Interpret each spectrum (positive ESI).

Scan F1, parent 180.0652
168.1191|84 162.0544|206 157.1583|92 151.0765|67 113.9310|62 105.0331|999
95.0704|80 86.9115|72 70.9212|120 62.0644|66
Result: [M+H]+ of C9H9NO3, probably Hippuric acid, O=C(O)CNC(=O)c1ccccc1. This scan alone may not settle the call. (p = 0.71). Retention 6.7 min.
Candidates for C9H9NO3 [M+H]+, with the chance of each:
Hippuric acid, O=C(O)CNC(=O)c1ccccc1, p=0.71
other, p=0.29
Peak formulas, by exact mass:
105.0331 C7H5O+ benzoyl
162.0544 C9H8NO2+ (loss of H2O)

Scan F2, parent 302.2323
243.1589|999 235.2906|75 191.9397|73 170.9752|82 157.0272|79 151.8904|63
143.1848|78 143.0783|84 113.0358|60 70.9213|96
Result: Ion formula probably C16H32NO4+. (p = 0.88). Retention 7.7 min.
Peak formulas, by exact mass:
243.1589 C13H23O4+ (loss of C3H9N)

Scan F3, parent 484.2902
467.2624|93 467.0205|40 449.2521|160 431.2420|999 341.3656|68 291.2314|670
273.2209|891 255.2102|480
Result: [M+NH4]+ of C25H38O8; a weak lead is Androsterone glucuronide, CC12CCC3C(CCC4CC(OC5OC(C(=O)O)C(O)C(O)C5O)CCC43C)C1CCC2=O or something close to it. Likely class: Steroids and steroid derivatives. (p = 0.56). Retention 8.7 min.
Candidates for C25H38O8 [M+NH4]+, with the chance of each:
Androsterone glucuronide, CC12CCC3C(CCC4CC(OC5OC(C(=O)O)C(O)C(O)C5O)CCC43C)C1CCC2=O, p=0.56
5alpha-dihydrotestosterone 17-O-(beta-glucuronate), CC12CCC(=O)CC1CCC1C2CCC2(C)C(OC3OC(C(=O)O)C(O)C(O)C3O)CCC12, p=0.13
CC12CCC3C(CCC4CC(OC(=O)C5OC(O)C(O)C(O)C5O)CCC43C)C1CCC2=O, p=0.07
other, p=0.24
Peak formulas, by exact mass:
255.2102 C19H27+
273.2209 C19H29O+
291.2314 C19H31O2+ (loss of C6H11NO6)
431.2420 C25H35O6+ (loss of 2 H2O + NH3)
449.2521 C25H37O7+ (loss of H2O + NH3)
467.2624 C25H39O8+ (loss of NH3)

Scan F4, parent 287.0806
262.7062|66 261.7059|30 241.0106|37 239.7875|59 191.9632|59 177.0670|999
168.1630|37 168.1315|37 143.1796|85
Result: Ion formula probably C9H21O6P2+. This scan alone may not settle the call. (p = 0.72). Retention 7.6 min.
Candidates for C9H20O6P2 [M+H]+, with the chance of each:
CCC1(COP(C)(=O)OC)COP(C)(=O)OC1, p=0.24
other, p=0.76
Peak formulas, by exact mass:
177.0670 C7H14O3P+ (loss of C2H7O3P)

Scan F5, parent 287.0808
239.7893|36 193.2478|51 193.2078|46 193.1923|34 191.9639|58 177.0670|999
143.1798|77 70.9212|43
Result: Ion formula probably C9H21O6P2+. This scan alone may not settle the call. (p = 0.72). Retention 5.9 min.
Candidates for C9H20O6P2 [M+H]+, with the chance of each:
CCC1(COP(C)(=O)OC)COP(C)(=O)OC1, p=0.24
other, p=0.76
Peak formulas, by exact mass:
177.0670 C7H14O3P+ (loss of C2H7O3P)

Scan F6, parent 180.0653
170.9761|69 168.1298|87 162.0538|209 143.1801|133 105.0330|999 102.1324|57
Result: Tentatively Hippuric acid, O=C(O)CNC(=O)c1ccccc1 (C9H9NO3, [M+H]+). (p = 0.56). Retention 8.2 min.
Candidates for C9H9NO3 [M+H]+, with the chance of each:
Hippuric acid, O=C(O)CNC(=O)c1ccccc1, p=0.56
other, p=0.44
Peak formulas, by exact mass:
105.0330 C7H5O+ (loss of C2H5NO2)
162.0538 C9H8NO2+ (loss of H2O)

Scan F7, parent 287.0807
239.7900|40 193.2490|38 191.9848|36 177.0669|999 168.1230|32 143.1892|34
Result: Tentatively CCC1(COP(C)(=O)OC)COP(C)(=O)OC1 (C9H20O6P2, [M+H]+). This scan alone may not settle the call. (p = 0.62). Retention 9.2 min.
Candidates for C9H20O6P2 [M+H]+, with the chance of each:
CCC1(COP(C)(=O)OC)COP(C)(=O)OC1, p=0.62
other, p=0.38
Peak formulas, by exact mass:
177.0669 C7H14O3P+ (loss of C2H7O3P)

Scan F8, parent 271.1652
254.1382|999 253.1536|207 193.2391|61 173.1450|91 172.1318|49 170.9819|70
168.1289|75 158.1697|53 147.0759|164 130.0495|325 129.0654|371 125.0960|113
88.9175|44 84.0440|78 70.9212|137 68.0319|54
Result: Probably FA 8:1 amide of glutamine, C13H22N2O4, as [M+H]+. (p = 0.71). Retention 6.5 min.
Peak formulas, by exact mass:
84.0440 C4H6NO+ (loss of C9H17NO3)
125.0960 C8H13O+ (loss of C5H10N2O3)
129.0654 C5H9N2O2+ (loss of C8H14O2)
130.0495 C5H8NO3+ (loss of C8H15NO)
147.0759 C5H11N2O3+ (loss of C8H12O)
253.1536 C13H21N2O3+ (loss of H2O)
254.1382 C13H20NO4+ (loss of NH3)

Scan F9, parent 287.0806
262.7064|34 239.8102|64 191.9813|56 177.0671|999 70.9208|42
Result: C9H21O6P2+; most likely C9H20O6P2 as [M+H]+. No structure assigned. This scan alone may not settle the call. (p = 0.70). Retention 8.4 min.
Candidates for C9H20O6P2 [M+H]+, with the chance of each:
CCC1(COP(C)(=O)OC)COP(C)(=O)OC1, p=0.24
other, p=0.76
Peak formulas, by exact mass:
177.0671 C7H14O3P+ (loss of C2H7O3P)

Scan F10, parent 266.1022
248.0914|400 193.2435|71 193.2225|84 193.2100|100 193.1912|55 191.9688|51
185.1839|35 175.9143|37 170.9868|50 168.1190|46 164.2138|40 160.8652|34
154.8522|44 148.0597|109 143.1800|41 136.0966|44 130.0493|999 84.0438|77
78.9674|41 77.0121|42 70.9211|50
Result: Ion formula probably C13H16NO5+. This scan alone may not settle the call. (p = 0.79). Retention 5.5 min.
Candidates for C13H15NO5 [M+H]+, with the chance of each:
N-Phenylacetylglutamic acid, O=C(O)CCC(NC(=O)Cc1ccccc1)C(=O)O, p=0.10
other, p=0.90
Peak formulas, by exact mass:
84.0438 C4H6NO+ (loss of C9H10O4)
130.0493 C5H8NO3+ (loss of C8H8O2)
148.0597 C5H10NO4+ (loss of C8H6O)
248.0914 C13H14NO4+ (loss of H2O)

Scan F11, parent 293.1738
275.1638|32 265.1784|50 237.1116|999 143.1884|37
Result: Ion formula probably C17H25O4+. (p = 0.56). Retention 9.7 min.
Peak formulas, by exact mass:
237.1116 C13H17O4+ (loss of C4H8)
265.1784 C16H25O3+ (loss of CO)

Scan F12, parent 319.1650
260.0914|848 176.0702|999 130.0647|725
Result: C17H23N2O4+; most likely C17H22N2O4 as [M+H]+. No structure assigned. (p = 0.76). Retention 5.3 min.
Candidates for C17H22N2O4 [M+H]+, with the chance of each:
C[N+](C)(C)CC(CC(=O)[O-])OC(=O)Cc1c[nH]c2ccccc12, p=0.49
other, p=0.51
Peak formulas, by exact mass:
130.0647 C9H8N+ (loss of C8H15NO4)
176.0702 C10H10NO2+ (loss of C7H13NO2)
260.0914 C14H14NO4+ (loss of C3H9N)

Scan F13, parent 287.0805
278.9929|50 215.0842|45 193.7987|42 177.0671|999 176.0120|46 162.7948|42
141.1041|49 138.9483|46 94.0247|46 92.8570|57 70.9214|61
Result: Tentatively CCC1(COP(C)(=O)OC)COP(C)(=O)OC1 (C9H20O6P2, [M+H]+). This scan alone may not settle the call. (p = 0.66). Retention 10.0 min.
Candidates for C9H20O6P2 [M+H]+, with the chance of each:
CCC1(COP(C)(=O)OC)COP(C)(=O)OC1, p=0.66
other, p=0.34
Peak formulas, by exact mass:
177.0671 C7H14O3P+ (loss of C2H7O3P)

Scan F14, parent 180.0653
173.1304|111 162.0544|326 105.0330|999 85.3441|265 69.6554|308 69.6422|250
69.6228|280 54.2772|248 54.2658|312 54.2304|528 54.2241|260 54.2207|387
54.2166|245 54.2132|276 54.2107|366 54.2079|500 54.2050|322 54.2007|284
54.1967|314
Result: C9H10NO3+; most likely C9H9NO3 as [M+H]+. No structure assigned. Some main peaks are unassigned, so the spectrum may be mixed. Retention 7.4 min.

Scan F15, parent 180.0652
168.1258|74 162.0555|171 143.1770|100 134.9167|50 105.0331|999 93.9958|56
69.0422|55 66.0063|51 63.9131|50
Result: [M+H]+ of C9H9NO3, probably Hippuric acid, O=C(O)CNC(=O)c1ccccc1. Likely class: Benzene and substituted derivatives. This scan alone may not settle the call. (p = 0.74). Retention 9.9 min.
Candidates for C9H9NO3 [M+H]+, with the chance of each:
Hippuric acid, O=C(O)CNC(=O)c1ccccc1, p=0.74
other, p=0.26
Peak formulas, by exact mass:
105.0331 C7H5O+ benzoyl
162.0555 C9H8NO2+ (loss of H2O)

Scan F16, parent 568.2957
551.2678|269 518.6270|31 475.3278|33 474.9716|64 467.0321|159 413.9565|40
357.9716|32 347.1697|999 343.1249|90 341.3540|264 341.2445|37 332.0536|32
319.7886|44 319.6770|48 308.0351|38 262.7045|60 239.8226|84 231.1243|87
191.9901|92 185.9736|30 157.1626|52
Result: Losses from the precursor: NH3 to 551.2678. Retention 8.8 min.

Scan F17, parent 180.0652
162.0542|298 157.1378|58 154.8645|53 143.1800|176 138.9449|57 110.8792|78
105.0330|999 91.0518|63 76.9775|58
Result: [M+H]+ of C9H9NO3, probably Hippuric acid, O=C(O)CNC(=O)c1ccccc1. Likely class: Benzene and substituted derivatives. This scan alone may not settle the call. (p = 0.85). Retention 5.9 min.
Candidates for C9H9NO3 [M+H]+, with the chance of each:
Hippuric acid, O=C(O)CNC(=O)c1ccccc1, p=0.85
other, p=0.15
Peak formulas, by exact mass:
105.0330 C7H5O+ benzoyl
162.0542 C9H8NO2+ (loss of H2O)

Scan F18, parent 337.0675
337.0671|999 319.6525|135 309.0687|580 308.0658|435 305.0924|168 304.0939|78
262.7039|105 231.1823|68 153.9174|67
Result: Ion formula probably C23H13OS+. This scan alone may not settle the call. Retention 10.8 min.

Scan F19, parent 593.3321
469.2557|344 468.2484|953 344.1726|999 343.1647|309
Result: C33H45N4O6+; most likely C33H44N4O6 as [M+H]+. No structure assigned. Likely class: Tetrapyrroles and derivatives. (p = 0.74). Retention 7.0 min.
Candidates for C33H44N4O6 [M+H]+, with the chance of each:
CCC1=C(C)C(Cc2[nH]c(C=C3N=C(CC4NC(=O)C(C)C4CC)C(C)=C3CCC(=O)O)c(CCC(=O)O)c2C)NC1=O (in silico), p=0.19
other, p=0.81
Peak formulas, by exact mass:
343.1647 C19H23N2O4+
344.1726 C19H24N2O4+•
468.2484 C26H34N3O5+ (loss of C7H11NO)

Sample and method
Species: Homo sapiens
Instrument: LTQ Orbitrap
Treatment: blueberry (Vaccinium corymbosum) supplement
Time: 120 min
Method: positive ionization, DDA, LTQ Orbitrap
Material: urine
Title: FBMN Bilberry Blueberry Intervention Human Trial Urine
